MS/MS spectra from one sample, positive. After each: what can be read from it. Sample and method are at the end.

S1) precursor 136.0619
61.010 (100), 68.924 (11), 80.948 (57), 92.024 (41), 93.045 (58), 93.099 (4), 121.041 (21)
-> Ion formula C5H6N5+; adduct and structure open. Much of the strong signal is not assigned to this ion. Retention time: 84 s.

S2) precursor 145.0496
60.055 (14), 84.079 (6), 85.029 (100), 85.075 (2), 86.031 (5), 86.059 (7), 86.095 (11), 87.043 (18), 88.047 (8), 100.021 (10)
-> Precursor loses C2H4O2 to 85.029. Fragments with one fitting formula: 87.043 C4H7O2+, 85.029 C4H5O2+. Retention time: 86 s.

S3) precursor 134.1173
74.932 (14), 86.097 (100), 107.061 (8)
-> Ion C6H16NO2+, likely [M+H]+ of C6H15NO2; structure open. Retention time: 87 s.

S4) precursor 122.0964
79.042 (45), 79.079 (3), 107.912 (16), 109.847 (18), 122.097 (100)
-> Ion C8H12N+, likely [M+H]+ of C8H11N; structure open. Retention time: 89 s.
Ranked candidates for C8H11N [M+H]+: 4-Propylpyridine, CCCc1ccncc1 (0.09); Propylpyridine, CCCc1ccccn1 (0.07); 2-(3-ethylcyclobutylidene)acetonitrile, CCC1CC(=CC#N)C1 (0.05); not listed (0.79)

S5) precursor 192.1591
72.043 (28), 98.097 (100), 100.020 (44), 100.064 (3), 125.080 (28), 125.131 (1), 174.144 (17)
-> Best ion formula, uncertain: C9H22NO3+. Retention time: 89 s.

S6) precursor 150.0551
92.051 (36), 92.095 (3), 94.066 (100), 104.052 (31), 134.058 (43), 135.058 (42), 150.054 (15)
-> Ion formula C8H8NO2+; adduct and structure open. Retention time: 90 s.

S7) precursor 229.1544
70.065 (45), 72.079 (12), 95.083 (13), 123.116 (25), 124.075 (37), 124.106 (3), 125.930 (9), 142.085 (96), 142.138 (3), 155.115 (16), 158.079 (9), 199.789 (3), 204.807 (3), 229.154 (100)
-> Ion formula C11H21N2O3+; adduct and structure open. This scan alone may not settle the call. Retention time: 92 s.

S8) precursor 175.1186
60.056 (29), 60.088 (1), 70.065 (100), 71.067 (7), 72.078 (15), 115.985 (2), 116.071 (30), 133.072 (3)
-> Tentatively Arginine, NC(N)=NCCCC(N)C(=O)O or a related isomer (C6H14N4O2, [M+H]+). Class: Carboxylic acids and derivatives. Retention time: 95 s.
Ranked candidates for C6H14N4O2 [M+H]+: Arginine, NC(N)=NCCCC(N)C(=O)O (0.38); not listed (0.62)

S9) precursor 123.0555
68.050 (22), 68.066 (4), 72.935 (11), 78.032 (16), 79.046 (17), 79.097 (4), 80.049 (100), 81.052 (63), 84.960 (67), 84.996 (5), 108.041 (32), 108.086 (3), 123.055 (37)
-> Precursor loses HNCO to 80.049. Tentatively Nicotinamide, NC(=O)c1cccnc1 or a related isomer (C6H6N2O, [M+H]+). Much of the strong signal is not assigned to this ion. Retention time: 98 s.

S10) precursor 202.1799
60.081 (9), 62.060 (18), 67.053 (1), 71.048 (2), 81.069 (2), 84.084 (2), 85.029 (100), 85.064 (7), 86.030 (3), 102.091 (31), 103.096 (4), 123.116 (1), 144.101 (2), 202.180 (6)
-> Tentatively 4-Hydroxy-1-(2-hydroxyethyl)-2,2,6,6-tetramethylpiperidine, CC1(C)CC(O)CC(C)(C)N1CCO or a related isomer (C11H23NO2, [M+H]+). Retention time: 100 s.
Ranked candidates for C11H23NO2 [M+H]+: 4-Hydroxy-1-(2-hydroxyethyl)-2,2,6,6-tetramethylpiperidine, CC1(C)CC(O)CC(C)(C)N1CCO (0.37); 1-(2-hydroxyethyl)-2,2,5,5-tetramethylpiperidin-4-ol, CC1(C)CN(CCO)C(C)(C)CC1O (0.09); 1-hydroxy-2,2,6-trimethyl-6-propylpiperidin-4-ol, CCCC1(C)CC(O)CC(C)(C)N1O (0.04); 1-(2-hydroxyethyl)-2,2,5,6-tetramethylpiperidin-4-ol, CC1C(O)CC(C)(C)N(CCO)C1C (0.03); 1-(2-hydroxyethyl)-2,2,6,6-tetramethylpiperidin-3-ol, CC1(C)CCC(O)C(C)(C)N1CCO (0.03); not listed (0.44)

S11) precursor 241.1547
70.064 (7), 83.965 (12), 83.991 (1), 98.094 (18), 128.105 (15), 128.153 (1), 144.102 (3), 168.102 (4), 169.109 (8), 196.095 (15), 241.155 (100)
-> Best ion formula, uncertain: C12H21N2O3+. This scan alone may not settle the call. Retention time: 100 s.

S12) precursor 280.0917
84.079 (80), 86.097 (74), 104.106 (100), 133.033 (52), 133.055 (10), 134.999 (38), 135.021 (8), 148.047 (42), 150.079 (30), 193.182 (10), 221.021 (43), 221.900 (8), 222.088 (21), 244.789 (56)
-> [M+Na]+ of C8H20NO6P; best candidate, uncertain: Glycero-3-phosphocholine, C[N+](C)(C)CCOP(=O)([O-])OCC(O)CO. Retention time: 101 s.

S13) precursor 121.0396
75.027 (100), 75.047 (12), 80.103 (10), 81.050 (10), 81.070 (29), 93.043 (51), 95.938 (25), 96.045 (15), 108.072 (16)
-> Ion formula C6H5N2O+; adduct and structure open. This scan alone may not settle the call. Much of the strong signal is not assigned to this ion. Retention time: 103 s.

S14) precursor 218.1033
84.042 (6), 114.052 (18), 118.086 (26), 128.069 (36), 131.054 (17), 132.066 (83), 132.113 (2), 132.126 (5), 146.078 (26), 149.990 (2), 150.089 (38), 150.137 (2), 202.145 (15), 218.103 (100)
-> Best ion formula, uncertain: C9H16NO5+. This scan alone may not settle the call. Retention time: 103 s.

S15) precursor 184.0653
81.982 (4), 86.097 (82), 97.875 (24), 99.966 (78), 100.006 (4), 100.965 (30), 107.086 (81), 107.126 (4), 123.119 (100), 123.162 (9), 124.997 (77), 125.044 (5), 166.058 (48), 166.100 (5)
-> Fragments with one fitting formula: 107.086 C8H11+, 86.097 C5H12N+. Often a marker: 86.097 (leucine or isoleucine immonium); isomers are possible. Retention time: 106 s.

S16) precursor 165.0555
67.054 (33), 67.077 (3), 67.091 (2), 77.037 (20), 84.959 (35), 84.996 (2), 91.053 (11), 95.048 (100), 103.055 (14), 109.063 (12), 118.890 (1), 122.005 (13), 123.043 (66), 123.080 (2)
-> Fragments with one fitting formula: 103.055 C8H7+, 67.054 C5H7+. Retention time: 108 s.

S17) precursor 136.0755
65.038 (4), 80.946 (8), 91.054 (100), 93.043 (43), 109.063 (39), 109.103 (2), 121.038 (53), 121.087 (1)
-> Precursor loses CH3NO to 91.054. Ion formula C8H10NO+; adduct and structure open. This scan alone may not settle the call. Retention time: 109 s.

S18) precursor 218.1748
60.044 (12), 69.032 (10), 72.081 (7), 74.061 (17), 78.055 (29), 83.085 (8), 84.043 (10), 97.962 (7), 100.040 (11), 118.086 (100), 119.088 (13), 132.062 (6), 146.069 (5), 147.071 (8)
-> Fragment formulas: 118.086 C5H12NO2+, 78.055 C2H8NO2+. Ion C11H24NO3+, likely [M+H]+ of C11H23NO3; structure open. Retention time: 111 s.

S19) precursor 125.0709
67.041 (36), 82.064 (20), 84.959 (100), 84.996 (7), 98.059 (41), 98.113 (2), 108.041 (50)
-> Ion C6H9N2O+, likely [M+H]+ of C6H8N2O; structure open. Retention time: 112 s.

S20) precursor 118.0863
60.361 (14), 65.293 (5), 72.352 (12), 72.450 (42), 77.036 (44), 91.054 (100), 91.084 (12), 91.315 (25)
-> Ion formula C5H12NO2+; adduct and structure open. Much of the strong signal is not assigned to this ion. Retention time: 114 s.

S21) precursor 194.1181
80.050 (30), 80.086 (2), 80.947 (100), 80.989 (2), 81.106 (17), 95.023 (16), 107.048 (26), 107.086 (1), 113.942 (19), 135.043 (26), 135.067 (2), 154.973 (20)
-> Ion formula C11H16NO2+; adduct and structure open. This scan alone may not settle the call. Much of the strong signal is not assigned to this ion. Retention time: 114 s.

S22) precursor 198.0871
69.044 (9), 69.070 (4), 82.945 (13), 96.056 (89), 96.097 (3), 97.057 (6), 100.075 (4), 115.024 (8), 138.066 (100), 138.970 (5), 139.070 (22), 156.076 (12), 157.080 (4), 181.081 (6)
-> Precursor loses C2H2O to 156.076, C2H4O2 to 138.066. Ion C8H12N3O3+, likely [M+H]+ of C8H11N3O3; structure open. This scan alone may not settle the call. Retention time: 116 s.

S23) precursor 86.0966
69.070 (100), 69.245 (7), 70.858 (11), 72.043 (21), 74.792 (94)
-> Precursor loses NH3 to 69.070. Ion formula C5H12N+; adduct and structure open. This scan alone may not settle the call. Much of the strong signal is not assigned to this ion. Retention time: 117 s.

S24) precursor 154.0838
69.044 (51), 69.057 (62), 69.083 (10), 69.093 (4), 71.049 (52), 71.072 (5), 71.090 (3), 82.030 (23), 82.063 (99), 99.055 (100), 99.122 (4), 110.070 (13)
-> Best ion formula, uncertain: C6H13NNaO2+. This scan alone may not settle the call. Retention time: 119 s.
Ranked candidates for C6H13NO2 [M+Na]+: 4-(2-Hydroxyethyl)morpholine, OCCN1CCOCC1 (0.28); N-Methylvaline, CNC(C(=O)O)C(C)C (0.03); not listed (0.69)

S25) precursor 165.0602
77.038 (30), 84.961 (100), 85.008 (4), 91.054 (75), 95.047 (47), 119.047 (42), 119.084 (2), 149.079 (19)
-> Fragments with one fitting formula: 91.054 C7H7+. Often a marker: 91.054 (benzyl or tropylium); isomers are possible. Retention time: 119 s.

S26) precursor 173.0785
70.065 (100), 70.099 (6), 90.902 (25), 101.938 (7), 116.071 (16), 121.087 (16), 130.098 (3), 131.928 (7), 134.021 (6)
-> Fragments with one fitting formula: 116.071 C5H10NO2+, 70.065 C4H8N+. Often a marker: 70.065 (proline immonium); isomers are possible. Retention time: 120 s.

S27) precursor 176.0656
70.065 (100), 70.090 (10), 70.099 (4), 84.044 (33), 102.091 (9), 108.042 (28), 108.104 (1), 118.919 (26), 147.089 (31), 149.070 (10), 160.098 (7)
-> Not annotated. Retention time: 122 s.

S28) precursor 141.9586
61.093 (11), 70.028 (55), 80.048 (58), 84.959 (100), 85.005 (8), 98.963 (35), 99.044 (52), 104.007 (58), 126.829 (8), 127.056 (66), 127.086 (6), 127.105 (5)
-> Reads as inorganic or metal-containing ion. This scan alone may not settle the call. Retention time: 122 s.

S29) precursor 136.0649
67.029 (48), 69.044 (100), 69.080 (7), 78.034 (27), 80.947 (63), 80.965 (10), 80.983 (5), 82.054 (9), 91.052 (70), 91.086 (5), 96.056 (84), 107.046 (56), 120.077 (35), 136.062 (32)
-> Fragments with one fitting formula: 91.086 C3H11N2O+. Retention time: 122 s.

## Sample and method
Sample origin: Homo sapiens
Mass spectrometer: 6540 Q-TOF LC/MS
Material: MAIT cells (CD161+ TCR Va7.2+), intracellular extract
Time: 16 h
Treatment: anti-CD3/CD28 antibodies
Data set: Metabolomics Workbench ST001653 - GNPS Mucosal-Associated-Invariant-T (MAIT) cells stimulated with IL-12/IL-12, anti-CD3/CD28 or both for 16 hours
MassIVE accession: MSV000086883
